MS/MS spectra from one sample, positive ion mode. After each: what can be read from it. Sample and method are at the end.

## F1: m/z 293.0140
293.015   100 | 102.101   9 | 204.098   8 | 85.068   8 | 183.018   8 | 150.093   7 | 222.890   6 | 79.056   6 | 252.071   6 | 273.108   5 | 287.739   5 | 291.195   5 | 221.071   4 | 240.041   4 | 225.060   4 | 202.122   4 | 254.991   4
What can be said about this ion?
Best ion formula, uncertain: C9H10N4NaO2S2+. This ion alone may not settle the call. Eluted at 2.7 min.

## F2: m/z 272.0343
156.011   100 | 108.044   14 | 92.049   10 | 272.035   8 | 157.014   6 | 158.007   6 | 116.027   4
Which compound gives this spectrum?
Low-mass fragments fit 108.044 C6H6NO+. Tentative formulas, best first: C9H10N3O5S+, score 0.13. Eluted at 2.7 min.

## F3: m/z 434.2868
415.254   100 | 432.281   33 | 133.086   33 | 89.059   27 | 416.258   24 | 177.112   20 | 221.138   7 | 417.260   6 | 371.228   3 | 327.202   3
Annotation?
Low-mass fragments fit 89.059 C4H9O2+. Often a marker: 89.059 (polyethylene glycol unit); isomers are possible. Eluted at 2.7 min.

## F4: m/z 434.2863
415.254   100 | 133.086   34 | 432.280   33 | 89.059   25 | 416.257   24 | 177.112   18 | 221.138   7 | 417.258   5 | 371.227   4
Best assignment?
Low-mass fragments fit 89.059 C4H9O2+. Often a marker: 89.059 (polyethylene glycol unit); isomers are possible. Eluted at 2.8 min.

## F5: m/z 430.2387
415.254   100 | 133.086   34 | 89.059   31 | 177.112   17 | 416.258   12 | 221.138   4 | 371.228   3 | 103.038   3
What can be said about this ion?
Low-mass fragments fit 89.059 C4H9O2+. Often a marker: 89.059 (polyethylene glycol unit); isomers are possible. Eluted at 2.8 min.

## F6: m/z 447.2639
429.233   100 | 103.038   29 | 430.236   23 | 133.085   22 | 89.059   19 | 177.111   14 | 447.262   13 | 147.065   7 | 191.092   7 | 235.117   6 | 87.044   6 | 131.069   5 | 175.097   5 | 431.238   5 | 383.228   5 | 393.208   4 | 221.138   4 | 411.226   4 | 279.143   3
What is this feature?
Low-mass fragments fit 147.065 C6H11O4+, 103.038 C4H7O3+, 89.059 C4H9O2+, 87.044 C4H7O2+. Often a marker: 89.059 (polyethylene glycol unit); isomers are possible. Eluted at 2.8 min.

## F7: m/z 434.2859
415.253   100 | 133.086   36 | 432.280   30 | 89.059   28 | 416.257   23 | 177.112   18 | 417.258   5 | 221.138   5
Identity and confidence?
Low-mass fragments fit 89.059 C4H9O2+. Often a marker: 89.059 (polyethylene glycol unit); isomers are possible. Eluted at 2.8 min.

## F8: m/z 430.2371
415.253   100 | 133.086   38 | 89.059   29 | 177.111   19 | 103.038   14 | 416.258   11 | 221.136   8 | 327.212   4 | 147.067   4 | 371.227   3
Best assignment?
Low-mass fragments fit 89.059 C4H9O2+. Often a marker: 89.059 (polyethylene glycol unit); isomers are possible. Eluted at 2.8 min.

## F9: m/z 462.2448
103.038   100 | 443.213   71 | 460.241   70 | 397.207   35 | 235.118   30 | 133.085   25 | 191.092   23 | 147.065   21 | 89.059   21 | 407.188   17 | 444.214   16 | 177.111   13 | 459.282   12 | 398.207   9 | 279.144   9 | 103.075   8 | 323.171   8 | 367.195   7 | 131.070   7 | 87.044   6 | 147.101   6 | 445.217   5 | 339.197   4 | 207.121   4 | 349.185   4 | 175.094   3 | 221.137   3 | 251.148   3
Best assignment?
Low-mass fragments fit 131.070 C6H11O3+, 103.075 C5H11O2+, 103.038 C4H7O3+, 89.059 C4H9O2+, 87.044 C4H7O2+. Often a marker: 89.059 (polyethylene glycol unit); isomers are possible. Eluted at 2.8 min.

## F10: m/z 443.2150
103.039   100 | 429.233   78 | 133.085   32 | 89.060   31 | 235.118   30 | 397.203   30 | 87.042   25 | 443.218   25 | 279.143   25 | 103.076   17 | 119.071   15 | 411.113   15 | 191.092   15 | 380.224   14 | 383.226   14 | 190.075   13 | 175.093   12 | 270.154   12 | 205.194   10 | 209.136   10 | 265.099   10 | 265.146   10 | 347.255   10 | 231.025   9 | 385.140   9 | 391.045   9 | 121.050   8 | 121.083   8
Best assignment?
Low-mass fragments fit 121.050 C5H5N4+, 119.071 C5H11O3+, 103.039 C4H7O3+, 89.060 C4H9O2+. Often a marker: 89.060 (polyethylene glycol unit); isomers are possible. Eluted at 2.8 min.

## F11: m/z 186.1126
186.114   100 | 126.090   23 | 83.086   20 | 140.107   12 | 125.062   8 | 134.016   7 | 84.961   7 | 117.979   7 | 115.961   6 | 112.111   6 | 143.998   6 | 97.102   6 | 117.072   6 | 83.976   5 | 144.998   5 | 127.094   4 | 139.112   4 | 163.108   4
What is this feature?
C9H16NO3+; most likely C9H15NO3 as [M+H]+. No structure assigned. Eluted at 2.8 min.

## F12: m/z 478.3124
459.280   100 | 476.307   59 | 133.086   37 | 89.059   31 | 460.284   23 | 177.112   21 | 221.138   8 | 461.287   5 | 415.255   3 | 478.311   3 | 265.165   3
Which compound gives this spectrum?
Low-mass fragments fit 89.059 C4H9O2+. Often a marker: 89.059 (polyethylene glycol unit); isomers are possible. Eluted at 2.9 min.

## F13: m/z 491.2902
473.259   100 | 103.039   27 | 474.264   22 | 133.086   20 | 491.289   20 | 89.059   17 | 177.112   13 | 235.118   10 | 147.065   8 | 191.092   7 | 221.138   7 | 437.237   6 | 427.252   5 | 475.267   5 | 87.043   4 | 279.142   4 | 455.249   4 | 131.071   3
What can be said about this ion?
Best ion formula, uncertain: C28H44O5P+. The call may need more than this one scan. Eluted at 2.9 min.

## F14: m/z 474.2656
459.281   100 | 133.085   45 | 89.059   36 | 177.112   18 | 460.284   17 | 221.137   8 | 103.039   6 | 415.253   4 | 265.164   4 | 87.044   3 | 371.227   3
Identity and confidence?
Low-mass fragments fit 103.039 C4H7O3+, 89.059 C4H9O2+. Often a marker: 89.059 (polyethylene glycol unit); isomers are possible. Eluted at 2.9 min.

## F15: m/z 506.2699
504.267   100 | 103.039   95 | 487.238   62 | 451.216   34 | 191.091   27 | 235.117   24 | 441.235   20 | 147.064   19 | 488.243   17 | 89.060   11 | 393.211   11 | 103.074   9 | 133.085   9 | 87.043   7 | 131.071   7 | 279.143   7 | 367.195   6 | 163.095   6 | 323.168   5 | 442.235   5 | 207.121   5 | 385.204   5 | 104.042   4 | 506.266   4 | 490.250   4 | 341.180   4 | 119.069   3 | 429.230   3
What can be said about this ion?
Low-mass fragments fit 103.039 C4H7O3+, 89.060 C4H9O2+. Eluted at 2.9 min.

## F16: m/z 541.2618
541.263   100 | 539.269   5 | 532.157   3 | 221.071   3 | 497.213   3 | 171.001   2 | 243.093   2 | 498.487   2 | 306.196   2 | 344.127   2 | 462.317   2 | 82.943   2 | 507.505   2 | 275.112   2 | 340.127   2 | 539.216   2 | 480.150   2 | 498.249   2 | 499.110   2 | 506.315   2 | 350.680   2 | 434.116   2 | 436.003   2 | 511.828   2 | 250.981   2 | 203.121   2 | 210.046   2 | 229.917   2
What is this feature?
Best ion formula, uncertain: C22H46KO12+. A better scan would help confirm this. Eluted at 2.9 min.

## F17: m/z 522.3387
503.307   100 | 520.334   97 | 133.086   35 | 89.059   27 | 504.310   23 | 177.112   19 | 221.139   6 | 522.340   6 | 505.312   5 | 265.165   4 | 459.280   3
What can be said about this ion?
Low-mass fragments fit 89.059 C4H9O2+. Often a marker: 89.059 (polyethylene glycol unit); isomers are possible. Eluted at 2.9 min.

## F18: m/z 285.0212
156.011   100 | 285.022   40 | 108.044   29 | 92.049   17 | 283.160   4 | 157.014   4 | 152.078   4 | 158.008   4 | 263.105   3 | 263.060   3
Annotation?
[M+H]+ of C10H9ClN4O2S; best candidate, uncertain: Sulfachloropyridazine, Nc1ccc(S(=O)(=O)Nc2ccc(Cl)nn2)cc1. Likely class: Benzene and substituted derivatives. A better scan would help confirm this. Estimated probability 0.53. Eluted at 3.0 min.
Possible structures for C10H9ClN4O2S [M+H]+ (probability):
  Sulfachloropyridazine, Nc1ccc(S(=O)(=O)Nc2ccc(Cl)nn2)cc1 (0.53)
  Sulfaclozine, Nc1ccc(S(=O)(=O)Nc2cncc(Cl)n2)cc1 (0.19)
  not listed (0.28)
Peak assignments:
  92.049 C6H6N+ (loss of C4H4ClN3O2S)
  108.044 C6H6NO+ (loss of C4H4ClN3OS)
  156.011 C6H6NO2S+ (loss of C4H4ClN3)
  285.022 C10H10ClN4O2S+ (precursor)

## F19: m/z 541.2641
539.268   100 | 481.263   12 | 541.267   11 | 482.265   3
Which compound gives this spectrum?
Best ion formula, uncertain: C22H46KO12+. A better scan would help confirm this. Some main peaks are unassigned, so the spectrum may be mixed. Eluted at 3.0 min.

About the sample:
Organism or sample type: Homo sapiens
Instrument: maXis
Preparation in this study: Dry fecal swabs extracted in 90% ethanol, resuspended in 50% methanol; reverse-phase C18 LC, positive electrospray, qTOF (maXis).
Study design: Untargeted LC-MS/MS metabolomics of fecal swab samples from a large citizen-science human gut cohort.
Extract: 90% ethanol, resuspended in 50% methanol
Material: feces
Data set: AmericanGut3K dataset
